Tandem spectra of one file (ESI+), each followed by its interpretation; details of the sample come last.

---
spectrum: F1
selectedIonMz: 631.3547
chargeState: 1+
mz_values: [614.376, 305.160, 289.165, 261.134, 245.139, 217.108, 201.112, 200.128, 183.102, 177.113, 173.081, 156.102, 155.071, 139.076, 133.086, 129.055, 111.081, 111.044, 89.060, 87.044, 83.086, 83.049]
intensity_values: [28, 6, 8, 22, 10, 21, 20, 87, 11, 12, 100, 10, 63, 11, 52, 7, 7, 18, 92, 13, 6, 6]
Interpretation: Ion formula probably C28H55O15+. Estimated probability 0.60. It comes off at 5.5 min.
Chance of each structure for C28H54O15 [M+H]+: O=C(O)CCCCC(=O)OCCOCCOCCOCCOCCOCCOCCOCCOCCOCCOCCO 18%; something else 82%
Peaks: m/z 83.049 C5H7O+; m/z 83.086 C6H11+; m/z 87.044 C4H7O2+; m/z 89.060 C4H9O2+; m/z 111.044 C6H7O2+; m/z 111.081 C7H11O+; m/z 129.055 C6H9O3+; m/z 139.076 C8H11O2+; m/z 155.071 C8H11O3+; m/z 173.081 C8H13O4+; m/z 183.102 C10H15O3+; m/z 201.112 C10H17O4+; m/z 217.108 C10H17O5+; m/z 245.139 C12H21O5+; m/z 261.134 C12H21O6+; m/z 289.165 C14H25O6+; m/z 305.160 C14H25O7+

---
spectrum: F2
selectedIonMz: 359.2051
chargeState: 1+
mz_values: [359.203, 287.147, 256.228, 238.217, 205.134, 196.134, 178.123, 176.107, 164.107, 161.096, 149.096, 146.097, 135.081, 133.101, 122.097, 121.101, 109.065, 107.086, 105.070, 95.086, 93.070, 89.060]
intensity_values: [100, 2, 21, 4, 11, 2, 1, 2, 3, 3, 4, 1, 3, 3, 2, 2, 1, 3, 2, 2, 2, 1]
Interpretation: By mass alone: 164.107 C10H14NO+, 149.096 C10H13O+, 146.097 C10H12N+, 135.081 C9H11O+, 122.097 C8H12N+, 121.101 C9H13+, 109.065 C7H9O+, 107.086 C8H11+, 105.070 C8H9+, 95.086 C7H11+, 93.070 C7H9+, 89.060 C4H9O2+. Formula: undetermined. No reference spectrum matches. It comes off at 5.6 min.

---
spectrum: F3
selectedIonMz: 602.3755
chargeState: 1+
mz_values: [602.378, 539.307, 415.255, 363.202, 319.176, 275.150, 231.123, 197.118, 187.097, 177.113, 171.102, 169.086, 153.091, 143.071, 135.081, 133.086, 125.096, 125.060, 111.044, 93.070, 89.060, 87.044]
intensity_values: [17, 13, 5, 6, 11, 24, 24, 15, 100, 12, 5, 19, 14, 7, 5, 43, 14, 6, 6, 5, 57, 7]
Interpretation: Ion formula probably C27H56NO13+. Estimated probability 0.74. It comes off at 5.7 min.
Peaks: m/z 87.044 C4H7O2+; m/z 89.060 C4H9O2+; m/z 93.070 C7H9+; m/z 111.044 C6H7O2+; m/z 125.060 C7H9O2+; m/z 125.096 C8H13O+; m/z 135.081 C9H11O+; m/z 143.071 C7H11O3+; m/z 153.091 C9H13O2+; m/z 169.086 C9H13O3+; m/z 171.102 C9H15O3+; m/z 187.097 C9H15O4+; m/z 197.118 C11H17O3+; m/z 231.123 C11H19O5+; m/z 275.150 C13H23O6+; m/z 319.176 C15H27O7+; m/z 415.255 C18H39O10+ (C9H17NO3 lost); m/z 539.307 C25H47O12+ (C2H9NO lost); m/z 602.378 C27H56NO13+ precursor

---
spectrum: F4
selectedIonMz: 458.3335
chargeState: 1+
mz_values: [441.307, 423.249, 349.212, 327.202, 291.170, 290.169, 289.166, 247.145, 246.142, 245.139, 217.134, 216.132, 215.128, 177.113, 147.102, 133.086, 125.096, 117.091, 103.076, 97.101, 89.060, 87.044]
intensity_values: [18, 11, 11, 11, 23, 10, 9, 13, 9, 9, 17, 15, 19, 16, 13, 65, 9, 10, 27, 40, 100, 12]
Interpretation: C21H48NO9+; most likely C21H44O9 as [M+NH4]+. No structure assigned. Class: Organooxygen compounds. This scan alone may not settle the call. Estimated probability 0.92. It comes off at 5.8 min.
Peaks: m/z 87.044 C4H7O2+; m/z 89.060 C4H9O2+; m/z 97.101 C7H13+; m/z 103.076 C5H11O2+; m/z 117.091 C6H13O2+; m/z 125.096 C8H13O+; m/z 147.102 C7H15O3+; m/z 215.128 C11H19O4+; m/z 245.139 C12H21O5+; m/z 327.202 C14H31O8+ (C7H17NO lost); m/z 441.307 C21H45O9+ (NH3 lost)

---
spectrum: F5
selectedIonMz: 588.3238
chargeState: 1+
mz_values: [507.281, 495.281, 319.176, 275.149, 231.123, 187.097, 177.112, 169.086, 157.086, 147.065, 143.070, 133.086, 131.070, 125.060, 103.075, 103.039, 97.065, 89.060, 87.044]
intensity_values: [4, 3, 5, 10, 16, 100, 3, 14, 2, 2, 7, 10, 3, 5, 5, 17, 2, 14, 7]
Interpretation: Candidate ion formulas, none certain: C25H50NO14+ (100% of fragment height). If right, neutral C25H46O14, [M+NH4]+. Assuming C25H50NO14+: fragment formulas: 319.176 C15H27O7+, 275.149 C13H23O6+, 231.123 C11H19O5+, 187.097 C9H15O4+, 169.086 C9H13O3+, 143.070 C7H11O3+, 125.060 C7H9O2+, 103.075 C5H11O2+, 103.039 C4H7O3+, 89.060 C4H9O2+, 87.044 C4H7O2+. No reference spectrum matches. It comes off at 5.8 min.

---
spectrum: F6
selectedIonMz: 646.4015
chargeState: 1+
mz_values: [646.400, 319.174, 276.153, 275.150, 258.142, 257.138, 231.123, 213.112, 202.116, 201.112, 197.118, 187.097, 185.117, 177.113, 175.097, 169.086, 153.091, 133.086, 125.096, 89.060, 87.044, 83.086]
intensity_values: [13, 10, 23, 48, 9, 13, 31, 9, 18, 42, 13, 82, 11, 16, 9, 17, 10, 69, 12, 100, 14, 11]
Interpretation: Ion formula probably C29H60NO14+. Estimated probability 0.57. It comes off at 5.8 min.
Peaks: m/z 83.086 C6H11+; m/z 87.044 C4H7O2+; m/z 89.060 C4H9O2+; m/z 125.096 C8H13O+; m/z 153.091 C9H13O2+; m/z 169.086 C9H13O3+; m/z 175.097 C8H15O4+; m/z 185.117 C10H17O3+; m/z 187.097 C9H15O4+; m/z 197.118 C11H17O3+; m/z 201.112 C10H17O4+; m/z 213.112 C11H17O4+; m/z 231.123 C11H19O5+; m/z 257.138 C13H21O5+; m/z 275.150 C13H23O6+; m/z 646.400 C29H60NO14+ precursor

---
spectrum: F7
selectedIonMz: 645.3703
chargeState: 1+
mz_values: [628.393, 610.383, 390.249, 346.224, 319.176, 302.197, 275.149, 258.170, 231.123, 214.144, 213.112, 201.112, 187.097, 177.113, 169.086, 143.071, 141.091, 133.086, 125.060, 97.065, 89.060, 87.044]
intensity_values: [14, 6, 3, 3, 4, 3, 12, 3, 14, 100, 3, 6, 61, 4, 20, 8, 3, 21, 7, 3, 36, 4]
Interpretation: Composition C29H57O15+; not identified further. This ion alone may not settle the call. Estimated probability 0.93. It comes off at 5.9 min.
Peaks: m/z 87.044 C4H7O2+; m/z 89.060 C4H9O2+; m/z 125.060 C7H9O2+; m/z 143.071 C7H11O3+; m/z 169.086 C9H13O3+; m/z 187.097 C9H15O4+; m/z 201.112 C10H17O4+; m/z 231.123 C11H19O5+; m/z 275.149 C13H23O6+

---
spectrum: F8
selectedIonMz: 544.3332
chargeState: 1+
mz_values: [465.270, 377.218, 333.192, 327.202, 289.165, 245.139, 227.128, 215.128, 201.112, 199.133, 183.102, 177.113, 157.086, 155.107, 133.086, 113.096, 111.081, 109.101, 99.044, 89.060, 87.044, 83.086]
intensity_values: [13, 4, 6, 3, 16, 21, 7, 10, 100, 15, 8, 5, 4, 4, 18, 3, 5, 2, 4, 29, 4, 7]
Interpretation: [M+NH4]+ of C24H46O12; a weak lead is O=C(CCCCCCC(=O)OCCOCCOCCOCCO)OCCOCCOCCOCCO or something close to it. Estimated probability 0.51. It comes off at 6.0 min.
Chance of each structure for C24H46O12 [M+NH4]+: O=C(CCCCCCC(=O)OCCOCCOCCOCCO)OCCOCCOCCOCCO 11%; something else 89%
Peaks: m/z 83.086 C6H11+; m/z 89.060 C4H9O2+; m/z 99.044 C5H7O2+; m/z 111.081 C7H11O+; m/z 155.107 C9H15O2+; m/z 157.086 C8H13O3+; m/z 183.102 C10H15O3+; m/z 199.133 C11H19O3+; m/z 201.112 C10H17O4+; m/z 215.128 C11H19O4+; m/z 227.128 C12H19O4+; m/z 245.139 C12H21O5+; m/z 289.165 C14H25O6+; m/z 465.270 C22H41O10+ (C2H9NO2 lost)

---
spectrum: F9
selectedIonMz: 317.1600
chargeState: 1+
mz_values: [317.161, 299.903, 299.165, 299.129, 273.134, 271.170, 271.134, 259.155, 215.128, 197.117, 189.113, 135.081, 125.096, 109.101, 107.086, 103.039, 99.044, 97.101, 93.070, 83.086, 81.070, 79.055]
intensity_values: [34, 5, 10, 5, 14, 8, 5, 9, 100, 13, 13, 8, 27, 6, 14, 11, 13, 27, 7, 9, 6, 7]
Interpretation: Ion formula probably C15H25O7+. Estimated probability 0.81. It comes off at 6.1 min.
Peaks: m/z 79.055 C6H7+; m/z 81.070 C6H9+; m/z 83.086 C6H11+; m/z 93.070 C7H9+; m/z 97.101 C7H13+; m/z 99.044 C5H7O2+; m/z 103.039 C4H7O3+; m/z 107.086 C8H11+; m/z 109.101 C8H13+; m/z 125.096 C8H13O+ (C7H12O6 lost); m/z 135.081 C9H11O+ (C6H14O6 lost); m/z 189.113 C9H17O4+ (C6H8O3 lost); m/z 197.117 C11H17O3+ (C4H8O4 lost); m/z 215.128 C11H19O4+ (C4H6O3 lost); m/z 259.155 C13H23O5+ (C2H2O2 lost); m/z 273.134 C13H21O6+ (C2H4O lost); m/z 317.161 C15H25O7+ precursor

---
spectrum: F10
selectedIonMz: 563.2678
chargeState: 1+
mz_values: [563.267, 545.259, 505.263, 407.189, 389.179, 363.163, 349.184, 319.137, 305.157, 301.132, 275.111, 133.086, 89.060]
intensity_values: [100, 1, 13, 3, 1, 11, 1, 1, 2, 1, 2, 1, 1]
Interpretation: C24H44NaO13+; most likely C24H44O13 as [M+Na]+. No structure assigned. Class: Carboxylic acids and derivatives. This ion alone may not settle the call. Estimated probability 0.85. It comes off at 6.2 min.
Peaks: m/z 89.060 C4H9O2+; m/z 275.111 C10H20NaO7+; m/z 305.157 C12H26NaO7+; m/z 319.137 C12H24NaO8+; m/z 349.184 C14H30NaO8+; m/z 363.163 C14H28NaO9+; m/z 389.179 C16H30NaO9+ (C8H14O4 lost); m/z 407.189 C16H32NaO10+ (C8H12O3 lost); m/z 505.263 C22H42NaO11+ (C2H2O2 lost); m/z 545.259 C24H42NaO12+ (H2O lost); m/z 563.267 C24H44NaO13+ precursor

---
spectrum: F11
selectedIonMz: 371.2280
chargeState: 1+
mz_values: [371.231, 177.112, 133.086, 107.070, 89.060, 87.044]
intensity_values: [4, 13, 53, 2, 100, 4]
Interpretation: [M+H]+ of C16H34O9; best candidate, uncertain: Octaethylene glycol, OCCOCCOCCOCCOCCOCCOCCOCCO. Class: Organooxygen compounds. Estimated probability 0.70. It comes off at 6.2 min.
Chance of each structure for C16H34O9 [M+H]+: Octaethylene glycol, OCCOCCOCCOCCOCCOCCOCCOCCO 70%; something else 30%
Peaks: m/z 89.060 C4H9O2+; m/z 371.231 C16H35O9+ precursor

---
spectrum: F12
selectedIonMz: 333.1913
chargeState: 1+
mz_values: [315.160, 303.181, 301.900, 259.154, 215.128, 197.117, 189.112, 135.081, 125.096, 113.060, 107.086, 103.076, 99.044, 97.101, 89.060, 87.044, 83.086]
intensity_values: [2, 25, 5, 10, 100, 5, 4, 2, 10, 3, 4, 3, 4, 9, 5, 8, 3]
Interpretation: Ion formula probably C16H29O7+. Estimated probability 0.81. It comes off at 6.4 min.
Peaks: m/z 87.044 C4H7O2+; m/z 89.060 C4H9O2+; m/z 97.101 C7H13+; m/z 125.096 C8H13O+; m/z 197.117 C11H17O3+ (C5H12O4 lost); m/z 215.128 C11H19O4+ (C5H10O3 lost); m/z 259.154 C13H23O5+ (C3H6O2 lost); m/z 303.181 C15H27O6+ (CH2O lost)

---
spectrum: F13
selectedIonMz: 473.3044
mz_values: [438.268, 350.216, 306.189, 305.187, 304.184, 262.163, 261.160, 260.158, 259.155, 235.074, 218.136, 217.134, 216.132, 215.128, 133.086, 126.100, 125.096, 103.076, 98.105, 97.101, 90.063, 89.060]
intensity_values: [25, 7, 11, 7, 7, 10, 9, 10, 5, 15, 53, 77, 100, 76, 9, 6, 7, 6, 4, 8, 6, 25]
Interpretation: Precursor loses H2O + NH3 to 438.268. By mass alone: 125.096 C8H13O+, 103.076 C5H11O2+, 97.101 C7H13+, 89.060 C4H9O2+. Formula: undetermined. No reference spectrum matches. It comes off at 6.5 min.

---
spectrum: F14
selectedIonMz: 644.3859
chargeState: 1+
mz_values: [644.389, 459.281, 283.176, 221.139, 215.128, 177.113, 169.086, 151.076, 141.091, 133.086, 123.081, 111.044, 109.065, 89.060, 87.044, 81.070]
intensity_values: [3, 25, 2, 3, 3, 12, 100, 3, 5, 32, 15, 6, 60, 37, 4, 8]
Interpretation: Ion formula probably C29H58NO14+. Estimated probability 0.51. It comes off at 6.5 min.
Peaks: m/z 81.070 C6H9+; m/z 89.060 C4H9O2+; m/z 109.065 C7H9O+; m/z 111.044 C6H7O2+; m/z 123.081 C8H11O+; m/z 141.091 C8H13O2+; m/z 169.086 C9H13O3+; m/z 459.281 C20H43O11+ (C9H15NO3 lost); m/z 644.389 C29H58NO14+ precursor

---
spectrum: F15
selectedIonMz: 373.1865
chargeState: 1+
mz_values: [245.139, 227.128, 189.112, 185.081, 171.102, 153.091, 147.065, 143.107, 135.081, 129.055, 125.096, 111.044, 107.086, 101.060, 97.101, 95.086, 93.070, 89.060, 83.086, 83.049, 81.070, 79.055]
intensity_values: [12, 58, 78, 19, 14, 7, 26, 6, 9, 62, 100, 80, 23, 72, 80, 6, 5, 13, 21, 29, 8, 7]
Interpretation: Ion formula probably C18H29O8+. This ion alone may not settle the call. Estimated probability 0.72. It comes off at 6.6 min.
Peaks: m/z 79.055 C6H7+; m/z 81.070 C6H9+; m/z 83.049 C5H7O+; m/z 83.086 C6H11+; m/z 89.060 C4H9O2+; m/z 93.070 C7H9+; m/z 95.086 C7H11+; m/z 97.101 C7H13+; m/z 101.060 C5H9O2+; m/z 107.086 C8H11+; m/z 111.044 C6H7O2+; m/z 125.096 C8H13O+; m/z 129.055 C6H9O3+; m/z 135.081 C9H11O+; m/z 143.107 C8H15O2+; m/z 147.065 C6H11O4+; m/z 153.091 C9H13O2+; m/z 171.102 C9H15O3+; m/z 185.081 C9H13O4+ (C9H16O4 lost); m/z 189.112 C9H17O4+ (C9H12O4 lost); m/z 227.128 C12H19O4+ (C6H10O4 lost); m/z 245.139 C12H21O5+ (C6H8O3 lost)

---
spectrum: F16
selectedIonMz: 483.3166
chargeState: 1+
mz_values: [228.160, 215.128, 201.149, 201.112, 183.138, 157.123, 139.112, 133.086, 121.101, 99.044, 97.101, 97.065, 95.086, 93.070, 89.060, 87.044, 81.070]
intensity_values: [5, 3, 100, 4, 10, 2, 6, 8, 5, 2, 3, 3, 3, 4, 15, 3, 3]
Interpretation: Ion formula probably C23H47O10+. This ion alone may not settle the call. Estimated probability 0.86. It comes off at 6.7 min.
Peaks: m/z 89.060 C4H9O2+; m/z 121.101 C9H13+; m/z 139.112 C9H15O+; m/z 183.138 C11H19O2+; m/z 201.112 C10H17O4+; m/z 201.149 C11H21O3+

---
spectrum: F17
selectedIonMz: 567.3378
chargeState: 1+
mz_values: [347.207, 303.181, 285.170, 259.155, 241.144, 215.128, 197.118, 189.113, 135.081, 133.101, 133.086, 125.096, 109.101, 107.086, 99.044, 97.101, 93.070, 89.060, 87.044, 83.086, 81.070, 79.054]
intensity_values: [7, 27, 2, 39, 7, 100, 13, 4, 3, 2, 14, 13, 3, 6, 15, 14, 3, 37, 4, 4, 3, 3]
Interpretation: C27H51O12+; most likely C27H50O12 as [M+H]+. No structure assigned. Estimated probability 0.80. It comes off at 6.8 min.
Peaks: m/z 83.086 C6H11+; m/z 89.060 C4H9O2+; m/z 97.101 C7H13+; m/z 99.044 C5H7O2+; m/z 107.086 C8H11+; m/z 125.096 C8H13O+; m/z 197.118 C11H17O3+; m/z 215.128 C11H19O4+; m/z 241.144 C13H21O4+; m/z 259.155 C13H23O5+; m/z 303.181 C15H27O6+; m/z 347.207 C17H31O7+

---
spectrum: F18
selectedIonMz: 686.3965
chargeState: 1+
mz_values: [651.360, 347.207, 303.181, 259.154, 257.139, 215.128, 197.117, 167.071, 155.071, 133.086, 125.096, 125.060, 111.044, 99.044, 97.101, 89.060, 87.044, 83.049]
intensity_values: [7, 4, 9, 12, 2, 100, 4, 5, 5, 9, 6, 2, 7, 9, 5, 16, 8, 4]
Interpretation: C31H60NO15+; most likely C31H56O15 as [M+NH4]+. No structure assigned. Estimated probability 0.80. It comes off at 6.8 min.
Peaks: m/z 87.044 C4H7O2+; m/z 89.060 C4H9O2+; m/z 97.101 C7H13+; m/z 99.044 C5H7O2+; m/z 111.044 C6H7O2+; m/z 125.096 C8H13O+; m/z 155.071 C8H11O3+; m/z 167.071 C9H11O3+; m/z 215.128 C11H19O4+; m/z 259.154 C13H23O5+; m/z 303.181 C15H27O6+; m/z 651.360 C31H55O14+ (H2O + NH3 lost)

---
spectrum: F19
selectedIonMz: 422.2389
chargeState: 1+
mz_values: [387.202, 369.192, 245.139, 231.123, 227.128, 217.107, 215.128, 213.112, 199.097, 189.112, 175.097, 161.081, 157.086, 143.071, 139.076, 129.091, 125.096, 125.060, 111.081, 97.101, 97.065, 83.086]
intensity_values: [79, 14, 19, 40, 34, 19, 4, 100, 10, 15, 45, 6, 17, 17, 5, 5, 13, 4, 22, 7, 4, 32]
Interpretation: Ion formula probably C19H36NO9+. It comes off at 7.0 min.
Peaks: m/z 83.086 C6H11+; m/z 97.101 C7H13+; m/z 111.081 C7H11O+; m/z 125.096 C8H13O+; m/z 129.091 C7H13O2+; m/z 139.076 C8H11O2+; m/z 143.071 C7H11O3+; m/z 157.086 C8H13O3+; m/z 161.081 C7H13O4+; m/z 175.097 C8H15O4+; m/z 189.112 C9H17O4+; m/z 199.097 C10H15O4+; m/z 213.112 C11H17O4+; m/z 215.128 C11H19O4+; m/z 217.107 C10H17O5+; m/z 227.128 C12H19O4+ (C7H17NO5 lost); m/z 231.123 C11H19O5+ (C8H17NO4 lost); m/z 245.139 C12H21O5+ (C7H15NO4 lost); m/z 369.192 C19H29O7+ (2 H2O + NH3 lost); m/z 387.202 C19H31O8+ (H2O + NH3 lost)

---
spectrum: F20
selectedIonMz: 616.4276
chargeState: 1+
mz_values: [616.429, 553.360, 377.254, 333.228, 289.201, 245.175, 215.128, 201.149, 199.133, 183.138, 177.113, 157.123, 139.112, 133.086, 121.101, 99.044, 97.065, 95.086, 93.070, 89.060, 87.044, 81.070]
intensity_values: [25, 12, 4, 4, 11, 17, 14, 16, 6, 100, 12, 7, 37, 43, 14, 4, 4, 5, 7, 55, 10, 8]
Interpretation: Ion formula probably C29H62NO12+. Estimated probability 0.57. It comes off at 7.1 min.
Peaks: m/z 81.070 C6H9+; m/z 87.044 C4H7O2+; m/z 89.060 C4H9O2+; m/z 93.070 C7H9+; m/z 95.086 C7H11+; m/z 97.065 C6H9O+; m/z 99.044 C5H7O2+; m/z 121.101 C9H13+; m/z 139.112 C9H15O+; m/z 157.123 C9H17O2+; m/z 183.138 C11H19O2+; m/z 199.133 C11H19O3+; m/z 201.149 C11H21O3+; m/z 215.128 C11H19O4+; m/z 245.175 C13H25O4+; m/z 289.201 C15H29O5+; m/z 553.360 C27H53O11+ (C2H9NO lost); m/z 616.429 C29H62NO12+ precursor

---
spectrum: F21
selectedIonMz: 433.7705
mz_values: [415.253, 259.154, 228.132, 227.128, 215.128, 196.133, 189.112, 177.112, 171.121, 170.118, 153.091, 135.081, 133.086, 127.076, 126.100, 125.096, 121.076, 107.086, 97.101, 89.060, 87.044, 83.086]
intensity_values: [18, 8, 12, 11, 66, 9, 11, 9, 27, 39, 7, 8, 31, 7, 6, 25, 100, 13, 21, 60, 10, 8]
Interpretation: By mass alone: 170.118 C9H16NO2+, 153.091 C9H13O2+, 135.081 C9H11O+, 127.076 C7H11O2+, 125.096 C8H13O+, 107.086 C8H11+, 97.101 C7H13+, 89.060 C4H9O2+, 87.044 C4H7O2+, 83.086 C6H11+. Formula: undetermined. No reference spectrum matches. It comes off at 7.1 min.

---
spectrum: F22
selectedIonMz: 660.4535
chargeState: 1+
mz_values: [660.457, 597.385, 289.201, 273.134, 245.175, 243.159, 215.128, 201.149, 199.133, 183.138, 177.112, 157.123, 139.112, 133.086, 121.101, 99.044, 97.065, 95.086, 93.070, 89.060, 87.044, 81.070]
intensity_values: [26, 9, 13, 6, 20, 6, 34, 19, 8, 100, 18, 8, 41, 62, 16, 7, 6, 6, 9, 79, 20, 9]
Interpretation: Ion formula probably C31H66NO13+. Estimated probability 0.58. It comes off at 7.1 min.
Peaks: m/z 81.070 C6H9+; m/z 87.044 C4H7O2+; m/z 89.060 C4H9O2+; m/z 93.070 C7H9+; m/z 95.086 C7H11+; m/z 97.065 C6H9O+; m/z 99.044 C5H7O2+; m/z 121.101 C9H13+; m/z 139.112 C9H15O+; m/z 157.123 C9H17O2+; m/z 183.138 C11H19O2+; m/z 199.133 C11H19O3+; m/z 201.149 C11H21O3+; m/z 215.128 C11H19O4+; m/z 243.159 C13H23O4+; m/z 245.175 C13H25O4+; m/z 273.134 C13H21O6+; m/z 289.201 C15H29O5+; m/z 597.385 C29H57O12+ (C2H9NO lost); m/z 660.457 C31H66NO13+ precursor

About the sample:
Source given for the study: environmental samples
MS platform: Q Exactive
Material: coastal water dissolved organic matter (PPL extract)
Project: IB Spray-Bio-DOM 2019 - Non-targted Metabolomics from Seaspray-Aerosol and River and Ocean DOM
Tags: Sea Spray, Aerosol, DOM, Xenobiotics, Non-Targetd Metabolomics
